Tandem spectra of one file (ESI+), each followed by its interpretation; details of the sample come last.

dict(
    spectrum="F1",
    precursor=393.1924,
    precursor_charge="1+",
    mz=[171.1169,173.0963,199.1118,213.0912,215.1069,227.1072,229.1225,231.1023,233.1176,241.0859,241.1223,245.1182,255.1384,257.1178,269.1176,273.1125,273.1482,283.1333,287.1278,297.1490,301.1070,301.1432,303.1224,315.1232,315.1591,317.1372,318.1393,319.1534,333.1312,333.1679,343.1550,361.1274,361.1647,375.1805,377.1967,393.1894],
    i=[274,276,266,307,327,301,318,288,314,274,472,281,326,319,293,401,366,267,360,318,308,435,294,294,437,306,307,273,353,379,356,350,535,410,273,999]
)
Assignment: C21H29O7+; most likely C21H28O7 as [M+H]+. No structure assigned. Confidence 0.84. RT = 485 s.
Peak formulas, by exact mass: 171.1169 C13H15+; 173.0963 C12H13O+; 199.1118 C14H15O+ (loss of C7H14O6); 213.0912 C14H13O2+ (loss of C7H16O5); 215.1069 C14H15O2+ (loss of C7H14O5); 227.1072 C15H15O2+ (loss of C6H14O5); 229.1225 C15H17O2+ (loss of C6H12O5); 231.1023 C14H15O3+ (loss of C7H14O4); 233.1176 C14H17O3+ (loss of C7H12O4); 241.1223 C16H17O2+ (loss of C5H12O5); 245.1182 C15H17O3+ (loss of C6H12O4); 255.1384 C17H19O2+ (loss of C4H10O5); 257.1178 C16H17O3+ (loss of C5H12O4); 273.1125 C16H17O4+ (loss of C5H12O3); 273.1482 C17H21O3+ (loss of C4H8O4); 283.1333 C18H19O3+ (loss of C3H10O4); 287.1278 C17H19O4+ (loss of C4H10O3); 297.1490 C19H21O3+ (loss of C2H8O4); 301.1432 C18H21O4+ (loss of C3H8O3); 303.1224 C17H19O5+ (loss of C4H10O2); 315.1232 C18H19O5+ (loss of C3H10O2); 315.1591 C19H23O4+ (loss of C2H6O3); 319.1534 C18H23O5+ (loss of C3H6O2); 343.1550 C20H23O5+ (loss of CH6O2); 361.1647 C20H25O6+ (loss of CH4O); 375.1805 C21H27O6+ (loss of H2O); 393.1894 C21H29O7+ precursor

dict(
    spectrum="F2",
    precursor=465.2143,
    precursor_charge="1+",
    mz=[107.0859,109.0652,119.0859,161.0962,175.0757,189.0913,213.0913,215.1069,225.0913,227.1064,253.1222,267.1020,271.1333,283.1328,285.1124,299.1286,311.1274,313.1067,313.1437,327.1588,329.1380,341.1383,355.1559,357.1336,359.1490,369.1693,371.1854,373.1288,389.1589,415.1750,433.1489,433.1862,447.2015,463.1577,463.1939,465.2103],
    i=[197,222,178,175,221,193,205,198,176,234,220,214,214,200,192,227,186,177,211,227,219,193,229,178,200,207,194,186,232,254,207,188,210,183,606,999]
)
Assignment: Ion formula probably C24H33O9+. Confidence 0.57. RT = 482 s.
Candidates for C24H32O9 [M+H]+, with the chance of each: CCCC(=O)OC1C(=O)OC2CC3C(C)=CC(=O)C(O)C3(C)C3C4(O)OCC23C1C(C)C4O (29%); not listed (71%)
Peak formulas, by exact mass: 107.0859 C8H11+; 109.0652 C7H9O+; 119.0859 C9H11+; 161.0962 C11H13O+; 175.0757 C11H11O2+; 189.0913 C12H13O2+; 213.0913 C14H13O2+; 215.1069 C14H15O2+; 225.0913 C15H13O2+; 227.1064 C15H15O2+; 253.1222 C17H17O2+; 271.1333 C17H19O3+ (loss of C7H14O6); 283.1328 C18H19O3+ (loss of C6H14O6); 285.1124 C17H17O4+ (loss of C7H16O5); 299.1286 C18H19O4+ (loss of C6H14O5); 313.1437 C19H21O4+ (loss of C5H12O5); 327.1588 C20H23O4+ (loss of C4H10O5); 329.1380 C19H21O5+ (loss of C5H12O4); 355.1559 C21H23O5+ (loss of C3H10O4); 359.1490 C20H23O6+ (loss of C4H10O3); 369.1693 C22H25O5+ (loss of C2H8O4); 371.1854 C22H27O5+ (loss of C2H6O4); 389.1589 C21H25O7+ (loss of C3H8O2); 415.1750 C23H27O7+ (loss of CH6O2); 433.1862 C23H29O8+ (loss of CH4O); 447.2015 C24H31O8+ (loss of H2O); 465.2103 C24H33O9+ precursor

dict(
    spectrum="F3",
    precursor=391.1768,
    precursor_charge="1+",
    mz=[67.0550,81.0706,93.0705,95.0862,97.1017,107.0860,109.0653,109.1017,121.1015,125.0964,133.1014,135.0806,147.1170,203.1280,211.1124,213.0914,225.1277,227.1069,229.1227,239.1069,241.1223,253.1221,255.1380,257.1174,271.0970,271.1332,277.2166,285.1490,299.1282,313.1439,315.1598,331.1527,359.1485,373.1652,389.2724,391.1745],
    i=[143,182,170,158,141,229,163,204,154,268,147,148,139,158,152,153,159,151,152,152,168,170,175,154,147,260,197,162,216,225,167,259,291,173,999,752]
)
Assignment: C21H27O7+; most likely C21H26O7 as [M+H]+. No structure assigned. Confidence 0.85. RT = 485 s.
Candidates for C21H26O7 [M+H]+, with the chance of each: C=C1CC23CC1(O)CCC2C12C=COC(O1)C(C)(C(=O)OC)C2C3C(=O)OC (15%); Salvinorin B, COC(=O)C1CC(O)C(=O)C2C1(C)CCC1C(=O)OC(c3ccoc3)CC12C (11%); COC(=O)C1=CCCC2C13CCC(C)C21CC(C2=CC(OC)OC2=O)OC1O3 (4%); COC1=CC(O)C2CC3OC(=O)CC4C(C)=C(OC)C(=O)C(C2(C)C1=O)C34C (3%); not listed (67%)
Peak formulas, by exact mass: 67.0550 C5H7+; 81.0706 C6H9+; 93.0705 C7H9+; 95.0862 C7H11+; 97.1017 C7H13+; 107.0860 C8H11+; 109.0653 C7H9O+; 109.1017 C8H13+; 121.1015 C9H13+; 125.0964 C8H13O+; 133.1014 C10H13+; 135.0806 C9H11O+; 147.1170 C11H15+; 203.1280 C10H19O4+ (loss of C11H8O3); 211.1124 C15H15O+ (loss of C6H12O6); 213.0914 C14H13O2+ (loss of C7H14O5); 225.1277 C16H17O+ (loss of C5H10O6); 227.1069 C15H15O2+ (loss of C6H12O5); 229.1227 C15H17O2+ (loss of C6H10O5); 239.1069 C16H15O2+ (loss of C5H12O5); 241.1223 C16H17O2+ (loss of C5H10O5); 253.1221 C17H17O2+ (loss of C4H10O5); 255.1380 C17H19O2+ (loss of C4H8O5); 257.1174 C16H17O3+ (loss of C5H10O4); 271.0970 C16H15O4+ (loss of C5H12O3); 271.1332 C17H19O3+ (loss of C4H8O4); 285.1490 C18H21O3+ (loss of C3H6O4); 299.1282 C18H19O4+ (loss of C3H8O3); 313.1439 C19H21O4+ (loss of C2H6O3); 315.1598 C19H23O4+ (loss of C2H4O3); 359.1485 C20H23O6+ (loss of CH4O); 373.1652 C21H25O6+ (loss of H2O); 391.1745 C21H27O7+ precursor

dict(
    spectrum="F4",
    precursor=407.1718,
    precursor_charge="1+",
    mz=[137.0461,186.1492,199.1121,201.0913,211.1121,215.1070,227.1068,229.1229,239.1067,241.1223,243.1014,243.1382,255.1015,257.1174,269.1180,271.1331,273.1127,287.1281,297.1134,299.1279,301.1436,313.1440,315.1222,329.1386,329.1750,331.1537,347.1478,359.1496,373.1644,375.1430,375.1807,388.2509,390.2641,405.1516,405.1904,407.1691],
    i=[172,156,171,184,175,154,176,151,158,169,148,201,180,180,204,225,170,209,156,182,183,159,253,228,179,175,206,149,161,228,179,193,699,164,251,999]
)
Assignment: Ion formula probably C21H27O8+. Confidence 0.59. RT = 481 s.
Candidates for C21H26O8 [M+H]+, with the chance of each: Ailantinol A, COC(=O)C(C)C1CC(=O)OC2CC3C(C)=CC(=O)C(O)C3(C)C3C(=O)OCC213 (35%); not listed (65%)
Peak formulas, by exact mass: 199.1121 C14H15O+; 201.0913 C13H13O2+; 211.1121 C15H15O+ (loss of C6H12O7); 215.1070 C14H15O2+ (loss of C7H12O6); 227.1068 C15H15O2+ (loss of C6H12O6); 229.1229 C15H17O2+ (loss of C6H10O6); 239.1067 C16H15O2+ (loss of C5H12O6); 241.1223 C16H17O2+ (loss of C5H10O6); 243.1014 C15H15O3+ (loss of C6H12O5); 243.1382 C16H19O2+ (loss of C5H8O6); 255.1015 C16H15O3+ (loss of C5H12O5); 257.1174 C16H17O3+ (loss of C5H10O5); 269.1180 C17H17O3+ (loss of C4H10O5); 271.1331 C17H19O3+ (loss of C4H8O5); 273.1127 C16H17O4+ (loss of C5H10O4); 287.1281 C17H19O4+ (loss of C4H8O4); 297.1134 C18H17O4+ (loss of C3H10O4); 299.1279 C18H19O4+ (loss of C3H8O4); 301.1436 C18H21O4+ (loss of C3H6O4); 313.1440 C19H21O4+ (loss of C2H6O4); 315.1222 C18H19O5+ (loss of C3H8O3); 329.1386 C19H21O5+ (loss of C2H6O3); 329.1750 C20H25O4+ (loss of CH2O4); 331.1537 C19H23O5+ (loss of C2H4O3); 347.1478 C19H23O6+ (loss of C2H4O2); 359.1496 C20H23O6+ (loss of CH4O2); 375.1430 C20H23O7+ (loss of CH4O); 407.1691 C21H27O8+ precursor

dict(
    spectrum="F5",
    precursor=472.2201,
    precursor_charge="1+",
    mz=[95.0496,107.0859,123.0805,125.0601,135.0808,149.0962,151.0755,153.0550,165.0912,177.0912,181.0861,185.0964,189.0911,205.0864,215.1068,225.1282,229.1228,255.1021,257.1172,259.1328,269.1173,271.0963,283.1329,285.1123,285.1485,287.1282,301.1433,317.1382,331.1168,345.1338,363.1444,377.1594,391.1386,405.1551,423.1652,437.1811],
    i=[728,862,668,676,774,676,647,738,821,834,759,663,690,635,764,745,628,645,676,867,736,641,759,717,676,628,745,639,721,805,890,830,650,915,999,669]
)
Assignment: Ion formula probably C22H34NO10+. This spectrum alone may not be enough to confirm it. Confidence 0.56. RT = 481 s.
Peak formulas, by exact mass: 95.0496 C6H7O+; 107.0859 C8H11+; 123.0805 C8H11O+; 125.0601 C7H9O2+; 135.0808 C9H11O+; 149.0962 C10H13O+; 151.0755 C9H11O2+; 153.0550 C8H9O3+; 165.0912 C10H13O2+; 177.0912 C11H13O2+; 181.0861 C10H13O3+; 185.0964 C13H13O+; 189.0911 C12H13O2+; 205.0864 C12H13O3+; 215.1068 C14H15O2+; 225.1282 C16H17O+; 229.1228 C15H17O2+; 255.1021 C16H15O3+; 257.1172 C16H17O3+; 259.1328 C16H19O3+; 345.1338 C19H21O6+ (loss of C3H13NO4); 363.1444 C19H23O7+ (loss of C3H11NO3); 377.1594 C20H25O7+ (loss of C2H9NO3); 391.1386 C20H23O8+ (loss of C2H11NO2); 405.1551 C21H25O8+ (loss of CH9NO2); 423.1652 C21H27O9+ (loss of CH7NO); 437.1811 C22H29O9+ (loss of H2O + NH3)

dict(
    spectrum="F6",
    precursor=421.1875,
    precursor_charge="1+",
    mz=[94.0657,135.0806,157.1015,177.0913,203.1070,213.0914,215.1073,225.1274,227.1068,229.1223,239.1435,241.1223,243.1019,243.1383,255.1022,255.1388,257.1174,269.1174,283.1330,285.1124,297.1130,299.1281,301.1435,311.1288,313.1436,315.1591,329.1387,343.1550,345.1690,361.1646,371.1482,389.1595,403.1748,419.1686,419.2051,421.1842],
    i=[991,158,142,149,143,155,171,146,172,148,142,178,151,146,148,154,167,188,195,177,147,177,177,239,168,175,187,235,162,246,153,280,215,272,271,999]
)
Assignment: C22H29O8+; most likely C22H28O8 as [M+H]+. No structure assigned. Confidence 0.91. RT = 484 s.
Peak formulas, by exact mass: 135.0806 C9H11O+; 157.1015 C12H13+; 177.0913 C11H13O2+; 203.1070 C13H15O2+; 213.0914 C14H13O2+; 215.1073 C14H15O2+; 225.1274 C16H17O+ (loss of C6H12O7); 227.1068 C15H15O2+ (loss of C7H14O6); 229.1223 C15H17O2+ (loss of C7H12O6); 239.1435 C17H19O+ (loss of C5H10O7); 241.1223 C16H17O2+ (loss of C6H12O6); 243.1019 C15H15O3+ (loss of C7H14O5); 243.1383 C16H19O2+ (loss of C6H10O6); 255.1022 C16H15O3+ (loss of C6H14O5); 255.1388 C17H19O2+ (loss of C5H10O6); 257.1174 C16H17O3+ (loss of C6H12O5); 269.1174 C17H17O3+ (loss of C5H12O5); 283.1330 C18H19O3+ (loss of C4H10O5); 285.1124 C17H17O4+ (loss of C5H12O4); 299.1281 C18H19O4+ (loss of C4H10O4); 301.1435 C18H21O4+ (loss of C4H8O4); 311.1288 C19H19O4+ (loss of C3H10O4); 313.1436 C19H21O4+ (loss of C3H8O4); 315.1591 C19H23O4+ (loss of C3H6O4); 329.1387 C19H21O5+ (loss of C3H8O3); 343.1550 C20H23O5+ (loss of C2H6O3); 345.1690 C20H25O5+ (loss of C2H4O3); 361.1646 C20H25O6+ (loss of C2H4O2); 371.1482 C21H23O6+ (loss of CH6O2); 389.1595 C21H25O7+ (loss of CH4O); 403.1748 C22H27O7+ (loss of H2O); 421.1842 C22H29O8+ precursor

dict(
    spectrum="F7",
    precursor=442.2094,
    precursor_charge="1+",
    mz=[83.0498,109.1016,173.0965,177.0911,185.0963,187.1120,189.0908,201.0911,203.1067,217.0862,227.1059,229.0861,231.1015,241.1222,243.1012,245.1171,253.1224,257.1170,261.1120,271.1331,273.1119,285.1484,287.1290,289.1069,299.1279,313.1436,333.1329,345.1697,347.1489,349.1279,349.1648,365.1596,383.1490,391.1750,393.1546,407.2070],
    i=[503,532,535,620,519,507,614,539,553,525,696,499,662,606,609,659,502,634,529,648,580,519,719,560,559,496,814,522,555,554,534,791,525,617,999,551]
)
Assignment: Ion formula probably C21H32NO9+. Confidence 0.54. RT = 482 s.
Peak formulas, by exact mass: 83.0498 C5H7O+; 109.1016 C8H13+; 173.0965 C12H13O+; 177.0911 C11H13O2+; 185.0963 C13H13O+; 187.1120 C13H15O+; 189.0908 C12H13O2+; 201.0911 C13H13O2+; 203.1067 C13H15O2+; 217.0862 C13H13O3+; 227.1059 C15H15O2+; 229.0861 C14H13O3+; 231.1015 C14H15O3+; 241.1222 C16H17O2+; 243.1012 C15H15O3+ (loss of C6H17NO6); 245.1171 C15H17O3+ (loss of C6H15NO6); 261.1120 C15H17O4+ (loss of C6H15NO5); 285.1484 C18H21O3+ (loss of C3H11NO6); 299.1279 C18H19O4+ (loss of C3H13NO5); 313.1436 C19H21O4+ (loss of C2H11NO5); 333.1329 C18H21O6+ (loss of C3H11NO3); 345.1697 C20H25O5+ (loss of CH7NO4); 347.1489 C19H23O6+ (loss of C2H9NO3); 349.1279 C18H21O7+ (loss of C3H11NO2); 349.1648 C19H25O6+ (loss of C2H7NO3); 365.1596 C19H25O7+ (loss of C2H7NO2); 393.1546 C20H25O8+ (loss of CH7NO)

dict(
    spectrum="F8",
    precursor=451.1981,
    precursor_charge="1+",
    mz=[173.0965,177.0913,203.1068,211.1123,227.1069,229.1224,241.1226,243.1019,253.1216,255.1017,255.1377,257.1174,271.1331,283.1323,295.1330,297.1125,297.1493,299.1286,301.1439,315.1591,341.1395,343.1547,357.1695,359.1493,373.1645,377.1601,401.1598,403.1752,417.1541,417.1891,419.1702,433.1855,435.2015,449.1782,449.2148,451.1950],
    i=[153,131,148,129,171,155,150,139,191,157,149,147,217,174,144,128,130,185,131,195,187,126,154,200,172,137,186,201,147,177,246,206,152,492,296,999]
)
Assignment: C23H31O9+; most likely C23H30O9 as [M+H]+. No structure assigned. Confidence 0.84. RT = 484 s.
Peak formulas, by exact mass: 173.0965 C12H13O+; 177.0913 C11H13O2+; 203.1068 C13H15O2+; 211.1123 C15H15O+; 227.1069 C15H15O2+; 229.1224 C15H17O2+; 241.1226 C16H17O2+; 243.1019 C15H15O3+; 253.1216 C17H17O2+ (loss of C6H14O7); 255.1017 C16H15O3+ (loss of C7H16O6); 255.1377 C17H19O2+ (loss of C6H12O7); 257.1174 C16H17O3+ (loss of C7H14O6); 271.1331 C17H19O3+ (loss of C6H12O6); 283.1323 C18H19O3+ (loss of C5H12O6); 297.1493 C19H21O3+ (loss of C4H10O6); 299.1286 C18H19O4+ (loss of C5H12O5); 301.1439 C18H21O4+ (loss of C5H10O5); 315.1591 C19H23O4+ (loss of C4H8O5); 341.1395 C20H21O5+ (loss of C3H10O4); 343.1547 C20H23O5+ (loss of C3H8O4); 357.1695 C21H25O5+ (loss of C2H6O4); 359.1493 C20H23O6+ (loss of C3H8O3); 373.1645 C21H25O6+ (loss of C2H6O3); 377.1601 C20H25O7+ (loss of C3H6O2); 401.1598 C22H25O7+ (loss of CH6O2); 403.1752 C22H27O7+ (loss of CH4O2); 417.1541 C22H25O8+ (loss of CH6O); 419.1702 C22H27O8+ (loss of CH4O); 433.1855 C23H29O8+ (loss of H2O); 451.1950 C23H31O9+ precursor

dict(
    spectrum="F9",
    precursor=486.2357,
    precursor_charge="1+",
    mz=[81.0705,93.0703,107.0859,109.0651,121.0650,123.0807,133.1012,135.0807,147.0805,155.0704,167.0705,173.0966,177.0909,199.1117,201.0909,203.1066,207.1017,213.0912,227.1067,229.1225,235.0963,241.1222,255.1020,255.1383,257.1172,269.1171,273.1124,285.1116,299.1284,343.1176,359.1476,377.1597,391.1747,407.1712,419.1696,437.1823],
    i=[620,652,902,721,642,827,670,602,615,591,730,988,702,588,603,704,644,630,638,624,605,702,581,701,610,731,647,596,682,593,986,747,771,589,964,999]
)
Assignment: Ion formula probably C23H36NO10+. This spectrum alone may not be enough to confirm it. Confidence 0.53. RT = 486 s.
Peak formulas, by exact mass: 81.0705 C6H9+; 93.0703 C7H9+; 107.0859 C8H11+; 109.0651 C7H9O+; 121.0650 C8H9O+; 123.0807 C8H11O+; 133.1012 C10H13+; 135.0807 C9H11O+; 147.0805 C10H11O+; 155.0704 C8H11O3+; 167.0705 C9H11O3+; 173.0966 C12H13O+; 177.0909 C11H13O2+; 199.1117 C14H15O+; 201.0909 C13H13O2+; 203.1066 C13H15O2+; 207.1017 C12H15O3+; 213.0912 C14H13O2+; 227.1067 C15H15O2+; 229.1225 C15H17O2+; 235.0963 C13H15O4+; 241.1222 C16H17O2+; 255.1020 C16H15O3+; 255.1383 C17H19O2+; 257.1172 C16H17O3+; 377.1597 C20H25O7+ (loss of C3H11NO3); 391.1747 C21H27O7+ (loss of C2H9NO3); 407.1712 C21H27O8+ (loss of C2H9NO2); 419.1696 C22H27O8+ (loss of CH9NO2); 437.1823 C22H29O9+ (loss of CH7NO)

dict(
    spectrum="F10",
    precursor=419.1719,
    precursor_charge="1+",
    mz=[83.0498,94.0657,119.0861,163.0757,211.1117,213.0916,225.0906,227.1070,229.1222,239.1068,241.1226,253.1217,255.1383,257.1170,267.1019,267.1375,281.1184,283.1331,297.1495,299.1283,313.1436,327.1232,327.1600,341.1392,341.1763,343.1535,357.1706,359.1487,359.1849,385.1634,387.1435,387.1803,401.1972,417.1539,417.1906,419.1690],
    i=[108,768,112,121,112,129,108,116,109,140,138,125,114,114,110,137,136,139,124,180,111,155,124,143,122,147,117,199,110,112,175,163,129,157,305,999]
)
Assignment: C22H27O8+; most likely C22H26O8 as [M+H]+. No structure assigned. Confidence 0.80. RT = 484 s.
Peak formulas, by exact mass: 83.0498 C5H7O+; 119.0861 C9H11+; 163.0757 C10H11O2+; 211.1117 C15H15O+; 213.0916 C14H13O2+; 225.0906 C15H13O2+ (loss of C7H14O6); 227.1070 C15H15O2+ (loss of C7H12O6); 229.1222 C15H17O2+ (loss of C7H10O6); 239.1068 C16H15O2+ (loss of C6H12O6); 241.1226 C16H17O2+ (loss of C6H10O6); 253.1217 C17H17O2+ (loss of C5H10O6); 255.1383 C17H19O2+ (loss of C5H8O6); 257.1170 C16H17O3+ (loss of C6H10O5); 267.1019 C17H15O3+ (loss of C5H12O5); 267.1375 C18H19O2+ (loss of C4H8O6); 281.1184 C18H17O3+ (loss of C4H10O5); 283.1331 C18H19O3+ (loss of C4H8O5); 297.1495 C19H21O3+ (loss of C3H6O5); 299.1283 C18H19O4+ (loss of C4H8O4); 313.1436 C19H21O4+ (loss of C3H6O4); 327.1232 C19H19O5+ (loss of C3H8O3); 327.1600 C20H23O4+ (loss of C2H4O4); 341.1392 C20H21O5+ (loss of C2H6O3); 341.1763 C21H25O4+ (loss of CH2O4); 343.1535 C20H23O5+ (loss of C2H4O3); 357.1706 C21H25O5+ (loss of CH2O3); 359.1487 C20H23O6+ (loss of C2H4O2); 387.1435 C21H23O7+ (loss of CH4O); 419.1690 C22H27O8+ precursor

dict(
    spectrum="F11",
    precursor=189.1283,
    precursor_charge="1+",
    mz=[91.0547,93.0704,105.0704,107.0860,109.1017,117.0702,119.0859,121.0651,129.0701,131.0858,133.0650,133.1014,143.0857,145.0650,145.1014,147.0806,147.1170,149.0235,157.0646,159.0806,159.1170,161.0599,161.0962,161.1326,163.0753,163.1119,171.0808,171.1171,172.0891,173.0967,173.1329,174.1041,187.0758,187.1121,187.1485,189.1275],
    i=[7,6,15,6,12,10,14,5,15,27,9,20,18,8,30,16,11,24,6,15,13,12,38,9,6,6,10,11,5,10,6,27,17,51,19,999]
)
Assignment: The ion is C13H17O+. Confidence 0.97. RT = 481 s.
Peak formulas, by exact mass: 91.0547 C7H7+ (loss of C6H10O); 93.0704 C7H9+ (loss of C6H8O); 105.0704 C8H9+ (loss of C5H8O); 107.0860 C8H11+ (loss of C5H6O); 109.1017 C8H13+ (loss of C5H4O); 117.0702 C9H9+ (loss of C4H8O); 119.0859 C9H11+ (loss of C4H6O); 121.0651 C8H9O+ (loss of C5H8); 129.0701 C10H9+ (loss of C3H8O); 131.0858 C10H11+ (loss of C3H6O); 133.0650 C9H9O+ (loss of C4H8); 133.1014 C10H13+ (loss of C3H4O); 143.0857 C11H11+ (loss of C2H6O); 145.0650 C10H9O+ (loss of C3H8); 145.1014 C11H13+ (loss of C2H4O); 147.0806 C10H11O+ (loss of C3H6); 147.1170 C11H15+ (loss of C2H2O); 159.0806 C11H11O+ (loss of C2H6); 159.1170 C12H15+ (loss of CH2O); 161.0962 C11H13O+ (loss of C2H4); 161.1326 C12H17+ (loss of CO); 163.1119 C11H15O+ (loss of C2H2); 171.1171 C13H15+ (loss of H2O); 173.0967 C12H13O+ (loss of CH4); 174.1041 C12H14O+•; 189.1275 C13H17O+ precursor

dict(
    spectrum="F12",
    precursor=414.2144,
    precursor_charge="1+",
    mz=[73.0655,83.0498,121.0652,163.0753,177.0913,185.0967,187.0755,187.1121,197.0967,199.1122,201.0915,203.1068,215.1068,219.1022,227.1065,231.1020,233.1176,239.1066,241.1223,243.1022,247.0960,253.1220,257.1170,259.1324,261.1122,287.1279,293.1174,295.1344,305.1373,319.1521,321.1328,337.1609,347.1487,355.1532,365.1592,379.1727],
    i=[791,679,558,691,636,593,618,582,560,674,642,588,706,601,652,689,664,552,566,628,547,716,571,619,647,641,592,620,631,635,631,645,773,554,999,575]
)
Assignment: Ion formula probably C20H32NO8+. Confidence 0.59. RT = 482 s.
Peak formulas, by exact mass: 73.0655 C4H9O+; 83.0498 C5H7O+; 121.0652 C8H9O+; 163.0753 C10H11O2+; 177.0913 C11H13O2+; 185.0967 C13H13O+; 187.0755 C12H11O2+; 187.1121 C13H15O+; 197.0967 C14H13O+; 199.1122 C14H15O+; 201.0915 C13H13O2+; 203.1068 C13H15O2+; 215.1068 C14H15O2+ (loss of C6H17NO6); 219.1022 C13H15O3+ (loss of C7H17NO5); 227.1065 C15H15O2+ (loss of C5H17NO6); 233.1176 C14H17O3+ (loss of C6H15NO5); 253.1220 C17H17O2+ (loss of C3H15NO6); 287.1279 C17H19O4+ (loss of C3H13NO4); 295.1344 C19H19O3+ (loss of CH13NO5); 321.1328 C17H21O6+ (loss of C3H11NO2); 347.1487 C19H23O6+ (loss of CH9NO2); 365.1592 C19H25O7+ (loss of CH7NO)

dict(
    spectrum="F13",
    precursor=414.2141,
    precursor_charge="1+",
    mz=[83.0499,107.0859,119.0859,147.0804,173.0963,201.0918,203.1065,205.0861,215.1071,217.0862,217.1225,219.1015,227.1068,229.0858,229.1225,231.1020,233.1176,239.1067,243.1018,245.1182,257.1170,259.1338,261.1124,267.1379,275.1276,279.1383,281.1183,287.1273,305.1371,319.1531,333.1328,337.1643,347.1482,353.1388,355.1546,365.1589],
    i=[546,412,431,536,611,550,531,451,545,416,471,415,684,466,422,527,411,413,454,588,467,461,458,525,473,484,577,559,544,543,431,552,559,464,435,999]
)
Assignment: Ion formula probably C20H32NO8+. Confidence 0.59. RT = 488 s.
Peak formulas, by exact mass: 83.0499 C5H7O+; 107.0859 C8H11+; 119.0859 C9H11+; 147.0804 C10H11O+; 173.0963 C12H13O+; 201.0918 C13H13O2+; 203.1065 C13H15O2+; 205.0861 C12H13O3+; 215.1071 C14H15O2+ (loss of C6H17NO6); 217.0862 C13H13O3+ (loss of C7H19NO5); 217.1225 C14H17O2+ (loss of C6H15NO6); 219.1015 C13H15O3+ (loss of C7H17NO5); 227.1068 C15H15O2+ (loss of C5H17NO6); 233.1176 C14H17O3+ (loss of C6H15NO5); 267.1379 C18H19O2+ (loss of C2H13NO6); 279.1383 C19H19O2+ (loss of CH13NO6); 281.1183 C18H17O3+ (loss of C2H15NO5); 287.1273 C17H19O4+ (loss of C3H13NO4); 319.1531 C18H23O5+ (loss of C2H9NO3); 333.1328 C18H21O6+ (loss of C2H11NO2); 337.1643 C18H25O6+ (loss of C2H7NO2); 347.1482 C19H23O6+ (loss of CH9NO2); 365.1589 C19H25O7+ (loss of CH7NO)

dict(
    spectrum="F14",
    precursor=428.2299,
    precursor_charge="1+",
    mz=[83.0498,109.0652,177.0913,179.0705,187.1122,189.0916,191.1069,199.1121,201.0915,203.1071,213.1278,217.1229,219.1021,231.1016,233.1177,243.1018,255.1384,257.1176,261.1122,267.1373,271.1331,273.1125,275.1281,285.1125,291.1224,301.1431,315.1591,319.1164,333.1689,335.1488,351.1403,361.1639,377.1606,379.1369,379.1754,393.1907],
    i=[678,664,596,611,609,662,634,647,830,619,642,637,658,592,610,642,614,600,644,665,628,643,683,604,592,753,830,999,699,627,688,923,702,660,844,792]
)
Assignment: Ion formula probably C21H34NO8+. Confidence 0.54. RT = 482 s.
Candidates for C21H30O8 [M+NH4]+, with the chance of each: C=C1C(=O)OC2CC(CO)C3(OC)CC(O)C(C)(CC(OC(=O)C(C)=CC)C12)O3 (10%); C=C1C(=O)OC2CC(CO)C3(O)CC(OC)C(C)(CC(OC(=O)C(C)=CC)C12)O3 (5%); CC(=O)OC1CC2C(C)(O)CC(OC(=O)C(C)C)C3C(C)C(=O)OC3C23OC13C (4%); not listed (81%)
Peak formulas, by exact mass: 83.0498 C5H7O+; 109.0652 C7H9O+; 177.0913 C11H13O2+; 179.0705 C10H11O3+; 187.1122 C13H15O+; 189.0916 C12H13O2+; 191.1069 C12H15O2+; 199.1121 C14H15O+; 201.0915 C13H13O2+; 203.1071 C13H15O2+; 213.1278 C15H17O+; 217.1229 C14H17O2+; 219.1021 C13H15O3+; 231.1016 C14H15O3+ (loss of C7H19NO5); 233.1177 C14H17O3+ (loss of C7H17NO5); 267.1373 C18H19O2+ (loss of C3H15NO6); 301.1431 C18H21O4+ (loss of C3H13NO4); 315.1591 C19H23O4+ (loss of C2H11NO4); 333.1689 C19H25O5+ (loss of C2H9NO3); 335.1488 C18H23O6+ (loss of C3H11NO2); 361.1639 C20H25O6+ (loss of CH9NO2); 379.1754 C20H27O7+ (loss of CH7NO); 393.1907 C21H29O7+ (loss of H2O + NH3)

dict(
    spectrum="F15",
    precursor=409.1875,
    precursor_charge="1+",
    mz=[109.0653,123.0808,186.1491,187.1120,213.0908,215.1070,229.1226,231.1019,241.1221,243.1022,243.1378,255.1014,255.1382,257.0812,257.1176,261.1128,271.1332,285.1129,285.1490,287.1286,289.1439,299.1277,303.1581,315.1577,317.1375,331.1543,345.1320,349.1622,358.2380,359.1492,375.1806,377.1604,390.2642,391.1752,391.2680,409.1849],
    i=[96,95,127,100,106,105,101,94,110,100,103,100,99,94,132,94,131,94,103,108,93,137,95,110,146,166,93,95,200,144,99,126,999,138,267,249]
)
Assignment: C21H29O8+; most likely C21H28O8 as [M+H]+. No structure assigned. Confidence 0.94. RT = 481 s.
Peak formulas, by exact mass: 109.0653 C7H9O+; 123.0808 C8H11O+; 187.1120 C13H15O+; 213.0908 C14H13O2+ (loss of C7H16O6); 215.1070 C14H15O2+ (loss of C7H14O6); 229.1226 C15H17O2+ (loss of C6H12O6); 231.1019 C14H15O3+ (loss of C7H14O5); 241.1221 C16H17O2+ (loss of C5H12O6); 243.1022 C15H15O3+ (loss of C6H14O5); 243.1378 C16H19O2+ (loss of C5H10O6); 255.1382 C17H19O2+ (loss of C4H10O6); 257.1176 C16H17O3+ (loss of C5H12O5); 261.1128 C15H17O4+ (loss of C6H12O4); 271.1332 C17H19O3+ (loss of C4H10O5); 285.1490 C18H21O3+ (loss of C3H8O5); 287.1286 C17H19O4+ (loss of C4H10O4); 289.1439 C17H21O4+ (loss of C4H8O4); 299.1277 C18H19O4+ (loss of C3H10O4); 303.1581 C18H23O4+ (loss of C3H6O4); 317.1375 C18H21O5+ (loss of C3H8O3); 331.1543 C19H23O5+ (loss of C2H6O3); 359.1492 C20H23O6+ (loss of CH6O2); 377.1604 C20H25O7+ (loss of CH4O); 391.1752 C21H27O7+ (loss of H2O); 409.1849 C21H29O8+ precursor

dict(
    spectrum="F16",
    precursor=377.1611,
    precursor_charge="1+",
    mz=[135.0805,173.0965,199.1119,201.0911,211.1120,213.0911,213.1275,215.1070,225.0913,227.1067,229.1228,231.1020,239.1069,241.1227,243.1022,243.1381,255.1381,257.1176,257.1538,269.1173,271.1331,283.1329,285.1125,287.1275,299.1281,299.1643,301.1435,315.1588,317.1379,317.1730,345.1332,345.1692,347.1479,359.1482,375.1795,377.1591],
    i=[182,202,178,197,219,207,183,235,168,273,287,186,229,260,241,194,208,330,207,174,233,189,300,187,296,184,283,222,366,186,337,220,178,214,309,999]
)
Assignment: C20H25O7+; most likely C20H24O7 as [M+H]+. No structure assigned. Confidence 0.86. RT = 486 s.
Peak formulas, by exact mass: 135.0805 C9H11O+; 173.0965 C12H13O+; 199.1119 C14H15O+ (loss of C6H10O6); 201.0911 C13H13O2+ (loss of C7H12O5); 211.1120 C15H15O+ (loss of C5H10O6); 213.0911 C14H13O2+ (loss of C6H12O5); 213.1275 C15H17O+ (loss of C5H8O6); 215.1070 C14H15O2+ (loss of C6H10O5); 225.0913 C15H13O2+ (loss of C5H12O5); 227.1067 C15H15O2+ (loss of C5H10O5); 229.1228 C15H17O2+ (loss of C5H8O5); 231.1020 C14H15O3+ (loss of C6H10O4); 239.1069 C16H15O2+ (loss of C4H10O5); 241.1227 C16H17O2+ (loss of C4H8O5); 243.1022 C15H15O3+ (loss of C5H10O4); 243.1381 C16H19O2+ (loss of C4H6O5); 255.1381 C17H19O2+ (loss of C3H6O5); 257.1176 C16H17O3+ (loss of C4H8O4); 257.1538 C17H21O2+ (loss of C3H4O5); 269.1173 C17H17O3+ (loss of C3H8O4); 271.1331 C17H19O3+ (loss of C3H6O4); 283.1329 C18H19O3+ (loss of C2H6O4); 285.1125 C17H17O4+ (loss of C3H8O3); 287.1275 C17H19O4+ (loss of C3H6O3); 299.1281 C18H19O4+ (loss of C2H6O3); 299.1643 C19H23O3+ (loss of CH2O4); 301.1435 C18H21O4+ (loss of C2H4O3); 315.1588 C19H23O4+ (loss of CH2O3); 317.1379 C18H21O5+ (loss of C2H4O2); 345.1332 C19H21O6+ (loss of CH4O); 347.1479 C19H23O6+ (loss of CH2O); 359.1482 C20H23O6+ (loss of H2O); 377.1591 C20H25O7+ precursor

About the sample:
Listed for the study as a whole: Synechococcus, environmental samples
Instrument: Q Exactive HF-X
Study design: Interlaboratory comparison of LC-MS analysis of marine dissolved organic matter and algal extracts. Runs are replicate injections of DOM samples and blanks from one lab in positive mode.
Preparation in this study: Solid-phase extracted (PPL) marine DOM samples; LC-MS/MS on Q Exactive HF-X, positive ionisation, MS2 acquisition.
Method: positive mode, MS2, Q Exactive HF-X
Study: DOM Interlab-LCMS 2021 - lab 18
Tags: DOM, Interlab LCMS
Repository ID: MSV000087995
